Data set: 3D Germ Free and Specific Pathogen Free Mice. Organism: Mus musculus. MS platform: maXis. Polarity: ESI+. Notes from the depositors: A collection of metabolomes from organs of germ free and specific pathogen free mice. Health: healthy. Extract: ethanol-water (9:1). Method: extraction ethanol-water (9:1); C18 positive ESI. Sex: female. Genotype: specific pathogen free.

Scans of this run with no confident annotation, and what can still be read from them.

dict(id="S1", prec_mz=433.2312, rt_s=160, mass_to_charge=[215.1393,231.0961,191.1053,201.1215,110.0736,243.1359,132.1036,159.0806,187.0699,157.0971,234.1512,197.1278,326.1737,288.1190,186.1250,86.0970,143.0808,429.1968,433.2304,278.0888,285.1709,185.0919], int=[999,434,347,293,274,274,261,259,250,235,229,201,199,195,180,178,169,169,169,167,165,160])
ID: Low-mass fragments fit 143.0808 C6H11N2O2+, 86.0970 C5H12N+. Often a marker: 86.0970 (leucine or isoleucine immonium); isomers are possible. Formula: undetermined. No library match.

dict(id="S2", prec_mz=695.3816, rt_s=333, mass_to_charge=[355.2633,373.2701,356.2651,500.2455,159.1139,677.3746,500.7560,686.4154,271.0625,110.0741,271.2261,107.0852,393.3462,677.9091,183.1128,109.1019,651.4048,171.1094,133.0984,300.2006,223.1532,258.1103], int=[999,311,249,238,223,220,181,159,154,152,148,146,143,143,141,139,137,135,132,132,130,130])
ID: Losses from the precursor: H2O to 677.3746. Low-mass fragments fit 109.1019 C8H13+, 107.0852 C8H11+. Formula: undetermined. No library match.

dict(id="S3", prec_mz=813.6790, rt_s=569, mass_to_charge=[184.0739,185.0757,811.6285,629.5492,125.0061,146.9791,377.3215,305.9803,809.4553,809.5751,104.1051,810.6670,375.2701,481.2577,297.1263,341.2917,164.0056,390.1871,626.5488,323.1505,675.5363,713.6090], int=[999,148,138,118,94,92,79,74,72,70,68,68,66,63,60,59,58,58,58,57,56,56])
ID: A weak lead: SM 42:2;O2, C47H93N2O6P, [M+H]+. This scan alone may not settle the call. Confidence 0.61.
Peak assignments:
  m/z 184.0739 C5H15NO4P+
  m/z 375.2701 C27H35O+
  m/z 377.3215 C28H41+

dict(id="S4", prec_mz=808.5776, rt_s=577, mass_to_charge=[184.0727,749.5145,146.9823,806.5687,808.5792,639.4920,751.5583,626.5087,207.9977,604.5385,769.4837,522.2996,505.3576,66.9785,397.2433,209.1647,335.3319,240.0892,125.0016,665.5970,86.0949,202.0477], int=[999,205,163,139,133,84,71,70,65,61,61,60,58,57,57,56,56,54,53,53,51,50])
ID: Tentative composition C44H84NNaO8P+. This ion alone may not settle the call. Confidence 0.78.
Peak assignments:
  m/z 66.9785 CNaO2+
  m/z 146.9823 C2H5NaO4P+
  m/z 207.9977 C3H8NNaO6P+
  m/z 335.3319 C23H43O+
  m/z 751.5583 C42H81NaO7P+
  m/z 808.5792 C44H84NNaO8P+ (precursor)
